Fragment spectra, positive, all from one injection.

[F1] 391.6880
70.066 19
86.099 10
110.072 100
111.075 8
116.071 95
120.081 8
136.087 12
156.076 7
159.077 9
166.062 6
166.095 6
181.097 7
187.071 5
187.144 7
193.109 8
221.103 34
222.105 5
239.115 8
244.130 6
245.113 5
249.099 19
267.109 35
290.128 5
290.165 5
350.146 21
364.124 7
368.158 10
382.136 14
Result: By mass alone: 136.087 C7H10N3+, 116.071 C5H10NO2+, 70.066 C4H8N+. RT = 140 s

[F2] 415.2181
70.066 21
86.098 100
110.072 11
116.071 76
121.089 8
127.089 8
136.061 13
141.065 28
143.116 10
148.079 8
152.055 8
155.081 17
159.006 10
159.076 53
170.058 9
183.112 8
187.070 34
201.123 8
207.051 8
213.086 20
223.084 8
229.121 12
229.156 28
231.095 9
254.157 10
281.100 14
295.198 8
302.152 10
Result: Tentative composition C18H31N4O7+. RT = 142 s

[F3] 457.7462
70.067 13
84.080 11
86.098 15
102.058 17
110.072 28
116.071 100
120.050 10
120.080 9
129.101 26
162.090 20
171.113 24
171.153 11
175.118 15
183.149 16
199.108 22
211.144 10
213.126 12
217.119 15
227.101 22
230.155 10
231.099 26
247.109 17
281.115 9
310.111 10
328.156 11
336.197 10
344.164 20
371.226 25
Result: By mass alone: 171.113 C8H15N2O2+, 116.071 C5H10NO2+, 84.080 C5H10N+. RT = 143 s

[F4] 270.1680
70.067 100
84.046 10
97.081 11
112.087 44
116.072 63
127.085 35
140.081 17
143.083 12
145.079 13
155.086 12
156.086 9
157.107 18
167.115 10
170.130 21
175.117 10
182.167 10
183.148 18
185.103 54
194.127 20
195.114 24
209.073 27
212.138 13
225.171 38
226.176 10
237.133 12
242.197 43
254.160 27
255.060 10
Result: By mass alone: 112.087 C5H10N3+. RT = 145 s

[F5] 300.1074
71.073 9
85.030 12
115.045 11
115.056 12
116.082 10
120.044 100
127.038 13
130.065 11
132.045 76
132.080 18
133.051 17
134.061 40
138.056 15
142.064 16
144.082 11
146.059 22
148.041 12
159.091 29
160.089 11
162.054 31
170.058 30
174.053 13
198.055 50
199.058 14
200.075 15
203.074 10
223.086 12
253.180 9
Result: Precursor loses C6H10O5 to 138.056, C6H12O6 to 120.044. By mass alone: 159.091 C10H11N2+, 132.080 C9H10N+, 130.065 C9H8N+. RT = 146 s

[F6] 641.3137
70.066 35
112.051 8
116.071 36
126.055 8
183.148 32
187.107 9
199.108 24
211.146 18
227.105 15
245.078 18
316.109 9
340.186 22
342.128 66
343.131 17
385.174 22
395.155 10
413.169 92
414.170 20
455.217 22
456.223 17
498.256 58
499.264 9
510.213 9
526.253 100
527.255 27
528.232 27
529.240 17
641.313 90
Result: Fragment formulas: 498.256 C22H36N5O8+, 183.148 C10H19N2O+, 116.071 C5H10NO2+. Likely formula C28H44N6O11 ([M+H]+, ion C28H45N6O11+). RT = 147 s.
Structure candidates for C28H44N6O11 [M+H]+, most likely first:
12% CCC(C)C(N)C(=O)N1CCCC1C(=O)NC(CCC(=O)O)C(=O)NC(CC(=O)O)C(=O)NC(C)C(=O)N1CCCC1C(=O)O (in silico)
88% none of these

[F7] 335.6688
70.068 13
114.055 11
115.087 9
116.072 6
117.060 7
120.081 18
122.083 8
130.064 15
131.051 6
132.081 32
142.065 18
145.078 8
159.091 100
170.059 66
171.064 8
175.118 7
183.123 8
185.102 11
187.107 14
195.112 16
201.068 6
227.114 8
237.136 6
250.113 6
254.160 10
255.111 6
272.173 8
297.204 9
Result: By mass alone: 132.081 C9H10N+, 130.064 C9H8N+, 120.081 C8H10N+. RT = 147 s

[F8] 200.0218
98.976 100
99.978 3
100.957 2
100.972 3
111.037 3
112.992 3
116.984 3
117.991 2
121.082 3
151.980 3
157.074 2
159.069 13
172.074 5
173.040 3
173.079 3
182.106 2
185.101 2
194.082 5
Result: Likely inorganic or metal-containing ion. RT = 149 s

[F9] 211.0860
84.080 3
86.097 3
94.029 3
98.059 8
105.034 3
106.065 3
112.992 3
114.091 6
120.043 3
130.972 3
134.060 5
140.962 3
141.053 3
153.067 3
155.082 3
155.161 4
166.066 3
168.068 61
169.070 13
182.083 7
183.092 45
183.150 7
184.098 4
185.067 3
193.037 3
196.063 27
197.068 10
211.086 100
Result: Precursor loses CO to 183.092. Likely formula C13H10N2O ([M+H]+, ion C13H11N2O+). This scan alone may not settle the call. RT = 153 s.
Structure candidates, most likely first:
32% Pyocyanin, C[n+]1c2ccccc2nc2c([O-])cccc21 as [M+H]+
10% C[n+]1c2ccccc2nc2cc(O)ccc21 as [M]+
58% none of these

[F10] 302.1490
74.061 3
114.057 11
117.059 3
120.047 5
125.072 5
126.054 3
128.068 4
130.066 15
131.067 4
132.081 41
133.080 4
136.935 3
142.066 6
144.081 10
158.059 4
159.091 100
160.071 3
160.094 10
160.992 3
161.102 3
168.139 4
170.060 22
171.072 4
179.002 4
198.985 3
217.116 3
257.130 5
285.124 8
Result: Likely trp-pro, NC(Cc1c[nH]c2ccccc12)C(=O)N1CCCC1C(=O)O or a close isomer (C16H19N3O3, [M+H]+). This scan alone may not settle the call. RT = 157 s.
Structure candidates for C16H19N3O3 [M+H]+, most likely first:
34% trp-pro, NC(Cc1c[nH]c2ccccc12)C(=O)N1CCCC1C(=O)O
66% none of these

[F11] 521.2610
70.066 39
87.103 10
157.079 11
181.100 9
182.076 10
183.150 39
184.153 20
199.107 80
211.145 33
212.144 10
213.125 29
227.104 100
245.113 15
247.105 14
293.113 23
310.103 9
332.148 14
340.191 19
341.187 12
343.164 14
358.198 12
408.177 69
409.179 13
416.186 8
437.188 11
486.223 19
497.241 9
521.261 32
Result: Precursor loses H2O + NH3 to 486.223. Likely formula C25H36N4O8 ([M+H]+, ion C25H37N4O8+). This scan alone may not settle the call. RT = 159 s.
Structure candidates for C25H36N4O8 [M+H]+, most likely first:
9% CCC(C)C(N)C(=O)N1CCCC1C(=O)NC(CCC(=O)O)C(=O)NC(Cc1ccc(O)cc1)C(=O)O (in silico)
3% CC(C)CC(N)C(=O)N1CCCC1C(=O)NC(CCC(=O)O)C(=O)NC(Cc1ccc(O)cc1)C(=O)O (in silico)
88% none of these

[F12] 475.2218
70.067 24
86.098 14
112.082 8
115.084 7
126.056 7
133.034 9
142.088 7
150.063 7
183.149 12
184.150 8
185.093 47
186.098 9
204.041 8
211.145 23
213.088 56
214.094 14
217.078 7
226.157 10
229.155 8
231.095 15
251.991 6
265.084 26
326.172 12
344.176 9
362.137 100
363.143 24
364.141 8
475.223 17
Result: Likely formula C20H34N4O7S ([M+H]+, ion C20H35N4O7S+). RT = 162 s.
Structure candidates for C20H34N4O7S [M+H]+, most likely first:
8% CCC(C)C(N)C(=O)N1CCCC1C(=O)NC(CC(=O)O)C(=O)NC(CCSC)C(=O)O (in silico)
3% CSCCC(NC(=O)C(CC(=O)O)NC(=O)C1CCCN1C(=O)C(N)CC(C)C)C(=O)O (in silico)
89% none of these

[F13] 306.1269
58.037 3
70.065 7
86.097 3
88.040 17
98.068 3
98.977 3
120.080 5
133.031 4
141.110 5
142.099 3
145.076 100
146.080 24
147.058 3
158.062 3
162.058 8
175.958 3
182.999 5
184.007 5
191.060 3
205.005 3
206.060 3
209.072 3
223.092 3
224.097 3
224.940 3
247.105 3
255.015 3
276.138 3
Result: By mass alone: 145.076 C9H9N2+, 88.040 C3H6NO2+, 70.065 C4H8N+. RT = 163 s

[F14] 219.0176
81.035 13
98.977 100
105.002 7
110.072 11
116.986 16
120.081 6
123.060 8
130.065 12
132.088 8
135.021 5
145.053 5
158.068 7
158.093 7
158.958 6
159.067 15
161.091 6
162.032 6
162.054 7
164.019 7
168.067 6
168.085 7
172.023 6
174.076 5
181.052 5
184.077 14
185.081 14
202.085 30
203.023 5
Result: Likely inorganic or metal-containing ion. This scan alone may not settle the call. RT = 165 s

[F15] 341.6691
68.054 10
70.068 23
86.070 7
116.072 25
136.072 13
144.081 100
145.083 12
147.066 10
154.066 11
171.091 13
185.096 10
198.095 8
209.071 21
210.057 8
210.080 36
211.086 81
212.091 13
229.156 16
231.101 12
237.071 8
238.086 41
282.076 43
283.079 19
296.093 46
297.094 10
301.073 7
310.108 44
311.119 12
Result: Not annotated. RT = 166 s

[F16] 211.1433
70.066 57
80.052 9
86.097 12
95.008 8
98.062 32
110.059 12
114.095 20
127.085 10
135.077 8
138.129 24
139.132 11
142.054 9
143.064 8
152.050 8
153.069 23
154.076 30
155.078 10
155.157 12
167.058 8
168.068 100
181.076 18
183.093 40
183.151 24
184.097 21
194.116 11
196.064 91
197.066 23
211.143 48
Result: Precursor loses NH3 to 194.116. Tentative composition C11H19N2O2+. This scan alone may not settle the call. Some main peaks are unassigned, so the spectrum may be mixed. RT = 171 s

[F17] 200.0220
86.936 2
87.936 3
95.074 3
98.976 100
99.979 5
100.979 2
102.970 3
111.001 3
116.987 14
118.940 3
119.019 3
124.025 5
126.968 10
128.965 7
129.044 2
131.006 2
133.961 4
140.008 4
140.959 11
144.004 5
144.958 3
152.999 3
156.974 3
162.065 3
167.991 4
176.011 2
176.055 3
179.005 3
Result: Likely inorganic or metal-containing ion. RT = 172 s

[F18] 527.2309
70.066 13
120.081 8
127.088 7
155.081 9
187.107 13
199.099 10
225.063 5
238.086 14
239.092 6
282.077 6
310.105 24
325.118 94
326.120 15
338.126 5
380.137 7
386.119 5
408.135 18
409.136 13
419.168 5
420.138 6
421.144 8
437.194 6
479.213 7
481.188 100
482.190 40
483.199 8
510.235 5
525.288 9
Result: Precursor loses C2H6O to 481.188. By mass alone: 120.081 C8H10N+, 70.066 C4H8N+. RT = 173 s

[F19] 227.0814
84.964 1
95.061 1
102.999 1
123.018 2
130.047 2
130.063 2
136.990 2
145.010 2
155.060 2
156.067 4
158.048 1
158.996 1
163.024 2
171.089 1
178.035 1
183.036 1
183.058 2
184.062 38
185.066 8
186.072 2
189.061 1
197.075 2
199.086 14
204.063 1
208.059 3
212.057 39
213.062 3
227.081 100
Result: Precursor loses CO to 199.086. Likely formula C13H10N2O2 ([M+H]+, ion C13H11N2O2+). This scan alone may not settle the call. RT = 174 s

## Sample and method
Sample origin: Pseudomonas aeruginosa
Instrument: impact
Study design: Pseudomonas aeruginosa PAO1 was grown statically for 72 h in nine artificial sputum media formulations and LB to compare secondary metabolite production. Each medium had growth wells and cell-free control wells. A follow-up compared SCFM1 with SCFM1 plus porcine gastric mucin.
Sample: medium: Romling artificial sputum medium; setting: static 24-well plate, 37 C; time: 72 h; strain: PAO1; porcine gastric mucin % w/v: 0.5
Data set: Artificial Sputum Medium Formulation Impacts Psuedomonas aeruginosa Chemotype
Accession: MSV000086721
